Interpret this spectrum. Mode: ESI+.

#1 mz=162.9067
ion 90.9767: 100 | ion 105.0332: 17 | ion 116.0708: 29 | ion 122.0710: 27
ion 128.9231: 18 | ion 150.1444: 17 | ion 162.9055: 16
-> Reads as inorganic or metal-containing ion. A better scan would help confirm this. Observed at 539 s.

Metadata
Organism: Mus musculus
Acquired on: Q Exactive
Preparation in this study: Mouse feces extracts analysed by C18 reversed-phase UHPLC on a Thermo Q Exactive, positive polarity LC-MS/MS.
This injection: medium: normal chow diet; material: feces; genotype: wild type
Study: SEED - Fpr1
Accession: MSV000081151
